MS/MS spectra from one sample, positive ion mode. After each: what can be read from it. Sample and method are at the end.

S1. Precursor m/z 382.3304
55.054:103[C4H7+] 56.050:31 67.054:48[C5H7+] 69.070:42[C5H9+] 72.081:999[C4H10N+] 74.060:67[C3H8NO+] 81.070:55[C6H9+] 83.085:28 93.070:23 95.085:43[C7H11+] 102.055:48[C4H8NO2+] 105.070:21 118.086:545[C5H12NO2+] 120.065:113[C4H10NO3+] 120.080:40[C8H10N+] 121.101:23 336.325:26 382.333:39[C23H44NO3+ precursor]
Interpretation: Tentatively the lipid FA 18:1 amide of valine (C23H43NO3, [M+H]+). Observed at 3.3 min.

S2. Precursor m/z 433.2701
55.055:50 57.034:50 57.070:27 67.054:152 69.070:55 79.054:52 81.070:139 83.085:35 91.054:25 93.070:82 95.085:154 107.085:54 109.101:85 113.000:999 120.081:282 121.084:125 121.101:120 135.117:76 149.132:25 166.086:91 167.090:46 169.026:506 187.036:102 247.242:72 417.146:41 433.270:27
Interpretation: Small ions: 166.086 C9H12NO2+, 135.117 C10H15+, 121.101 C9H13+, 120.081 C8H10N+, 109.101 C8H13+, 107.085 C8H11+, 95.085 C7H11+, 93.070 C7H9+, 81.070 C6H9+, 79.054 C6H7+, 69.070 C5H9+, 67.054 C5H7+, 55.055 C4H7+. Commonly read as 120.081 (phenylalanine immonium), though other structures fit. Formula: undetermined. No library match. Observed at 3.5 min.

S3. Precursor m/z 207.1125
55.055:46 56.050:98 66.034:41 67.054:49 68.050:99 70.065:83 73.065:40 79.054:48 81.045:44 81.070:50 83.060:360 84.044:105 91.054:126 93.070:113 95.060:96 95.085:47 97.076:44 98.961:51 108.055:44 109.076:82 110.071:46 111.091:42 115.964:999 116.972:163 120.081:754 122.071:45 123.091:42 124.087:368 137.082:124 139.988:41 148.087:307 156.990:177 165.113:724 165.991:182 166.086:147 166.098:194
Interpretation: Tentative composition C11H15N2O2+. Observed at 4.4 min.

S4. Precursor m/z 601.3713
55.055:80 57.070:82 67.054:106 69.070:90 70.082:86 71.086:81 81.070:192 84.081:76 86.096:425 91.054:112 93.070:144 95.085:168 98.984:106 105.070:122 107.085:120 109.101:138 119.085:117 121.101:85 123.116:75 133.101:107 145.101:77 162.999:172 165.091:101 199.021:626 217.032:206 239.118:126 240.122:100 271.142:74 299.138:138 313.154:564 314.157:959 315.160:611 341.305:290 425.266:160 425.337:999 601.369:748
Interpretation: Small ions: 165.091 C10H13O2+, 145.101 C11H13+, 133.101 C10H13+, 123.116 C9H15+, 121.101 C9H13+, 119.085 C9H11+, 109.101 C8H13+, 107.085 C8H11+, 105.070 C8H9+, 95.085 C7H11+, 93.070 C7H9+, 91.054 C7H7+, 86.096 C5H12N+, 84.081 C5H10N+, 81.070 C6H9+, 71.086 C5H11+, 69.070 C5H9+, 67.054 C5H7+, 57.070 C4H9+, 55.055 C4H7+. Commonly read as 86.096 (leucine or isoleucine immonium), though other structures fit. Formula: undetermined. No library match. Observed at 3.0 min.

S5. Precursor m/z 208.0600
56.050:46[C3H6N+ (loss of C7H4O4)] 70.065:56 72.081:32 83.060:52 91.054:31 95.060:32 107.049:38 109.076:35 110.071:61 111.091:40 114.066:41 116.961:59 119.049:28 120.080:141[C8H10N+ (loss of C2O4)] 121.064:48[C8H9O+ (loss of C2HNO3)] 121.084:34 122.071:36 123.044:60[C7H7O2+ (loss of C3H3NO2)] 123.091:28 124.087:47 125.082:28 134.060:62[C8H8NO+ (loss of C2H2O3)] 136.075:27 137.082:36 144.044:31 148.039:28 149.059:30 150.102:37 162.055:999[C9H8NO2+ (loss of CH2O2)] 162.091:122 165.054:36 165.113:50 166.085:26 166.097:25 166.108:105 190.049:65[C10H8NO3+ (loss of H2O)]
Interpretation: C10H10NO4+; most likely C10H9NO4 as [M+H]+. No structure assigned. Observed at 3.9 min.

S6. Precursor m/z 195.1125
67.054:69[C5H7+ (loss of C5H8N2O2)] 69.070:75[C5H9+ (loss of C5H6N2O2)] 70.065:780[C4H8N+ (loss of C6H7NO2)] 79.054:76[C6H7+ (loss of C4H8N2O2)] 81.070:103[C6H9+ (loss of C4H6N2O2)] 83.049:44[C5H7O+ (loss of C5H8N2O)] 84.044:47[C4H6NO+ (loss of C6H9NO)] 84.080:47[C5H10N+ (loss of C5H5NO2)] 89.038:133[C7H5+ (loss of C3H10N2O2)] 91.054:45[C7H7+ (loss of C3H8N2O2)] 93.070:107[C7H9+ (loss of C3H6N2O2)] 95.048:49[C6H7O+ (loss of C4H8N2O)] 98.060:270[C5H8NO+ (loss of C5H7NO)] 107.048:55[C7H7O+ (loss of C3H8N2O)] 107.084:59[C8H11+ (loss of C2H4N2O2)] 110.071:52 117.033:244[C8H5O+ (loss of C2H10N2O)] 121.083:140 125.071:594[C6H9N2O+ (loss of C4H6O)] 135.043:61[C8H7O2+ (loss of C2H8N2)] 135.116:74 136.047:88 136.086:50 136.111:56[C9H14N+ (loss of CHNO2)] 145.028:444 149.060:121[C9H9O2+ (loss of CH6N2)] 149.079:51 149.106:60[C9H13N2+ (loss of CH2O2)] 150.000:54 153.066:82[C7H9N2O2+ (loss of C3H6)] 163.038:77 167.092:60 167.117:53[C9H15N2O+ (loss of CO)] 177.054:750 186.055:81 195.111:999[C10H15N2O2+ precursor]
Interpretation: C10H15N2O2+; most likely C10H14N2O2 as [M+H]+. No structure assigned. Observed at 3.5 min.
Candidates for C10H14N2O2 [M+H]+, with the chance of each: O=C1C2CCCN2C(=O)C2CCCN12, p=0.47 | C=CCC1NC(=O)C2CCCN2C1=O, p=0.08 | 3,6-bis(prop-2-enyl)piperazine-2,5-dione, C=CCC1NC(=O)C(CC=C)NC1=O, p=0.07 | other, p=0.38

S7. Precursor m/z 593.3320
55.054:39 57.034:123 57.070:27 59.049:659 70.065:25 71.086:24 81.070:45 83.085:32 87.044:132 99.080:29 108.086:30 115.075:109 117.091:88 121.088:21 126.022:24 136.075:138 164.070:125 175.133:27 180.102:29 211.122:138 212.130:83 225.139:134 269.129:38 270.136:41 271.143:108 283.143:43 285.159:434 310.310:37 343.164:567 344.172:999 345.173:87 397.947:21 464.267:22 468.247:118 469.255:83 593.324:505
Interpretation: Small ions: 136.075 C8H10NO+, 117.091 C6H13O2+, 115.075 C6H11O2+, 87.044 C4H7O2+, 59.049 C3H7O+, 57.034 C3H5O+. Formula candidates: C33H45N4O6+ (score 0.12, explains 100%). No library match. Observed at 4.1 min.

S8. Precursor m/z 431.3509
55.054:49[C4H7+] 57.070:25 60.045:73 67.054:75[C5H7+] 69.070:57[C5H9+] 71.085:22 79.054:28 81.070:98[C6H9+] 83.085:37 88.039:21 91.054:27 93.070:53[C7H9+] 95.085:126[C7H11+] 97.065:39 97.101:25 105.070:41[C8H9+] 106.050:144 107.085:37 109.101:55[C8H13+] 113.000:218 116.034:82 119.085:33 121.101:37 123.080:86[C8H11O+] 133.101:26 135.117:28 145.060:192 145.101:29 151.075:999[C9H11O2+] 159.117:28 169.026:206 280.263:31 298.273:60 326.268:119 395.291:67 413.301:183
Interpretation: Tentative composition C28H47O3+. Observed at 3.0 min.

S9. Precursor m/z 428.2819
55.054:38 56.050:192[C3H6N+] 57.070:44[C4H9+] 60.081:99[C3H10N+] 67.054:118[C5H7+] 69.070:63[C5H9+] 74.023:291[C2H4NO2+] 75.026:104 79.054:45[C6H7+] 81.070:129[C6H9+] 83.085:28 85.028:999[C4H5O2+] 86.096:33 91.054:52[C7H7+] 93.070:81[C7H9+] 95.085:116[C7H11+] 97.101:29 102.055:44[C4H8NO2+] 103.054:29 105.070:42[C8H9+] 107.085:60[C8H11+] 109.101:59[C8H13+] 119.085:40 120.081:601[C8H10N+] 121.101:40[C9H13+] 126.022:29 133.061:30 133.101:33 149.026:73[C5H9O3S+] 165.091:128[C10H13O2+] 166.053:369[C5H12NO3S+] 166.085:290[C9H12NO2+] 318.279:54[C21H36NO+ (loss of C2H6O3S)] 357.269:52 364.284:308[C22H38NO3+ (loss of CH4OS)] 369.299:30
Interpretation: C23H42NO4S+; most likely C23H41NO4S as [M+H]+. No structure assigned. Likely class: Carboxylic acids and derivatives. A better scan would help confirm this. Observed at 3.0 min.

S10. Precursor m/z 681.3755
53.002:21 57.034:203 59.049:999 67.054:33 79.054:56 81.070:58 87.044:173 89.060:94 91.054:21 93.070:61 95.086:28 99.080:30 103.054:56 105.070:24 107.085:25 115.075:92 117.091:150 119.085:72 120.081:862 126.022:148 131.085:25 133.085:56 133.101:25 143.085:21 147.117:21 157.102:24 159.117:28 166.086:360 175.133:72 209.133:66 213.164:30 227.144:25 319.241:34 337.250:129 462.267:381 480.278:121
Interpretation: Small ions: 166.086 C9H12NO2+, 133.085 C6H13O3+, 120.081 C8H10N+, 119.085 C9H11+, 117.091 C6H13O2+, 115.075 C6H11O2+, 103.054 C8H7+, 93.070 C7H9+, 89.060 C4H9O2+, 87.044 C4H7O2+, 81.070 C6H9+, 79.054 C6H7+, 59.049 C3H7O+, 57.034 C3H5O+. Commonly read as 120.081 (phenylalanine immonium), though other structures fit. Formula: undetermined. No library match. Observed at 3.8 min.

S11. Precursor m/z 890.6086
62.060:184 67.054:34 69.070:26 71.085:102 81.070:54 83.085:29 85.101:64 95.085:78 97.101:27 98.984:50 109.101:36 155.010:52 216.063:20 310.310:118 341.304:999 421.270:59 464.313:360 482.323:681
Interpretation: Small ions: 95.085 C7H11+, 85.101 C6H13+, 81.070 C6H9+, 71.085 C5H11+, 62.060 C2H8NO+. Formula: undetermined. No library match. Observed at 3.0 min.

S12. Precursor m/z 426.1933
55.054:57[C4H7+] 57.070:72[C4H9+] 59.049:31 67.054:60[C5H7+] 69.070:70[C5H9+] 81.070:108[C6H9+] 93.070:75[C7H9+] 95.085:93[C7H11+] 97.101:65[C7H13+] 105.070:33 107.085:69[C8H11+] 109.101:103[C8H13+] 113.000:85 119.085:84[C9H11+] 121.101:33 126.022:156[C2H8NO3S+] 133.101:31 137.096:103[C9H13O+] 145.101:33 149.096:118[C10H13O+] 159.117:34 165.091:999[C10H13O2+] 169.026:102 177.091:61[C11H13O2+] 189.091:60[C12H13O2+] 191.106:35 203.106:257[C13H15O2+] 205.122:31 208.063:82[C7H14NO4S+] 273.185:62[C18H25O2+ (loss of C3H7NO4S)] 283.169:137[C19H23O2+ (loss of C2H9NO4S)] 301.179:333[C19H25O3+ (loss of C2H7NO3S)] 314.276:67 355.263:245 373.273:103 426.193:265[C21H32NO6S+ precursor]
Interpretation: C21H32NO6S+; most likely C21H31NO6S as [M+H]+. No structure assigned. Observed at 3.8 min.

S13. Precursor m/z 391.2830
55.055:48[C4H7+] 67.054:79[C5H7+] 69.070:38 71.085:46[C5H11+] 79.054:62[C6H7+] 81.070:167[C6H9+] 91.054:73[C7H7+] 93.070:132[C7H9+] 95.085:153[C7H11+] 105.070:196[C8H9+] 107.085:139[C8H11+] 109.101:71[C8H13+] 117.069:47[C9H9+] 119.085:132[C9H11+] 121.101:84[C9H13+] 131.085:106[C10H11+] 133.101:161[C10H13+] 135.117:69[C10H15+] 143.085:44[C11H11+] 145.101:142[C11H13+] 147.117:112[C11H15+] 149.023:330[C8H5O3+] 149.132:38 157.101:77[C12H13+] 159.117:234[C12H15+] 161.132:78[C12H17+] 171.116:56[C13H15+] 173.132:64[C13H17+] 175.148:35 185.132:48[C14H17+] 199.148:72[C15H19+ (loss of C9H20O4)] 213.163:150[C16H21+ (loss of C8H18O4)] 319.241:50[C24H31+ (loss of H8O4)] 337.252:122[C24H33O+ (loss of 3 H2O)] 355.262:999[C24H35O2+ (loss of 2 H2O)] 373.273:310[C24H37O3+ (loss of H2O)]
Interpretation: [M+H]+ of C24H38O4; probably 12-Ketolithocholic acid, CC(CCC(=O)O)C1CCC2C3CCC4CC(O)CCC4(C)C3CC(=O)C12C or a near isomer. Likely class: Steroids and steroid derivatives. Observed at 3.1 min.
Candidates for C24H38O4 [M+H]+, with the chance of each: 12-Ketolithocholic acid, CC(CCC(=O)O)C1CCC2C3CCC4CC(O)CCC4(C)C3CC(=O)C12C, p=0.28 | 3beta-Hydroxy-11-oxo-5beta-cholan-24-oic Acid, CC(CCC(=O)O)C1CCC2C3CCC4CC(O)CCC4(C)C3C(=O)CC12C, p=0.12 | 3alpha,7beta-Dihydroxy-5beta-chol-22-en-24-oic Acid, CC(C=CC(=O)O)C1CCC2C3C(O)CC4CC(O)CCC4(C)C3CCC12C, p=0.06 | 7beta-Hydroxy-12-oxo-5beta-cholan-24-oic Acid, CC(CCC(=O)O)C1CCC2C3C(O)CC4CCCCC4(C)C3CC(=O)C12C, p=0.05 | other, p=0.49

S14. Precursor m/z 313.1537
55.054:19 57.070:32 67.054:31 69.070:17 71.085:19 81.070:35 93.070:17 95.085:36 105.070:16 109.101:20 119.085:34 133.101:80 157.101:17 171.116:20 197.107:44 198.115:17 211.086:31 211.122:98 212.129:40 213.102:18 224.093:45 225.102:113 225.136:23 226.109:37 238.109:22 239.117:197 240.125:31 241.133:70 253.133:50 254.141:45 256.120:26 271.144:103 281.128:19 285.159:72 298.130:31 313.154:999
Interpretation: Mass differences fit CO to 285.159, C2H2O to 271.144, C2H4O2 to 253.133. Formula candidates: C18H21N2O3+ (score 0.75, explains 87%). The first would be C18H20N2O3 as [M+H]+. Under C18H21N2O3+: main product ions: 285.159 C17H21N2O2+, 281.128 C17H17N2O2+, 271.144 C16H19N2O2+, 253.133 C16H17N2O+, 241.133 C15H17N2O+, 239.117 C15H15N2O+, 225.102 C14H13N2O+, 213.102 C13H13N2O+, 211.122 C14H15N2+, 211.086 C13H11N2O+, 197.107 C13H13N2+, 171.116 C13H15+, 157.101 C12H13+, 133.101 C10H13+, 119.085 C9H11+, 109.101 C8H13+, 105.070 C8H9+, 95.085 C7H11+, 93.070 C7H9+, 81.070 C6H9+, 71.085 C5H11+, 69.070 C5H9+, 67.054 C5H7+, 57.070 C4H9+, 55.054 C4H7+. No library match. Observed at 3.0 min.

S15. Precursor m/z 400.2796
57.070:74[C4H9+] 67.054:28 69.070:25 71.085:52[C5H11+] 74.024:130[C2H4NO2+] 81.070:43[C6H9+] 85.028:27 85.101:25 87.055:304[C3H7N2O+] 88.039:47[C3H6NO2+] 95.085:60[C7H11+] 109.101:29 116.034:52[C4H6NO3+] 127.050:26 133.061:999[C4H9N2O3+] 173.055:54[C6H9N2O4+] 190.082:26 211.205:35 240.232:34 268.227:93[C16H30NO2+ (loss of C4H8N2O3)]
Interpretation: [M+H]+ of C20H37N3O5; a weak lead is CCCCCCCCCCCCCC(=O)NCC(=O)NC(CC(N)=O)C(=O)O or something close to it. Likely class: Carboxylic acids and derivatives. Observed at 2.9 min.
Candidates for C20H37N3O5 [M+H]+, with the chance of each: CCCCCCCCCCCCCC(=O)NCC(=O)NC(CC(N)=O)C(=O)O, p=0.69 | other, p=0.31

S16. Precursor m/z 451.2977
55.054:112[C4H7+] 58.995:195[C2H3S+] 67.054:303[C5H7+] 69.070:284[C5H9+] 70.065:232[C4H8N+] 76.021:895[C2H6NS+] 79.054:170[C6H7+] 81.070:999[C6H9+] 83.085:89[C6H11+] 91.054:136[C7H7+] 93.070:334[C7H9+] 95.085:545[C7H11+] 97.101:59[C7H13+] 104.107:90[C5H14NO+] 105.070:152[C8H9+] 107.085:308[C8H11+] 109.101:344[C8H13+] 112.087:64 116.016:345[C4H6NOS+] 119.085:136[C9H11+] 121.101:288[C9H13+] 123.117:165[C9H15+] 126.022:78[C2H8NO3S+] 130.086:57[C6H12NO2+] 133.101:94[C10H13+] 135.117:181[C10H15+] 137.132:68[C10H17+] 144.011:172[C5H6NO2S+] 145.101:57[C11H13+] 147.116:127[C11H15+] 149.132:189[C11H17+] 161.132:105[C12H17+] 162.022:693[C5H8NO3S+] 163.148:73[C12H19+] 172.108:137 179.048:879
Interpretation: C25H43N2O3S+; most likely C25H42N2O3S as [M+H]+. No structure assigned. Likely class: Carboxylic acids and derivatives. Observed at 2.9 min.
Candidates for C25H42N2O3S [M+H]+, with the chance of each: S-[(2E,6E,10E)-geranylgeranyl]-cysteinylglycine, CC(C)=CCCC(C)=CCCC(C)=CCCC(C)=CCSCC(N)C(=O)NCC(=O)O, p=0.47 | other, p=0.53

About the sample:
Source: Mus musculus
MS platform: Q Exactive
Study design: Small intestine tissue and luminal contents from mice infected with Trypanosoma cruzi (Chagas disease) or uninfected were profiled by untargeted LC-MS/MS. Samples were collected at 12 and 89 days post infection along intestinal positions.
This injection: treatment: uninfected control; method: C8 reverse phase, positive mode, Q Exactive ddMS2; material: small intestine contents; time: 89 days post infection
Project: Mice GIMap Small-Intestine Positive
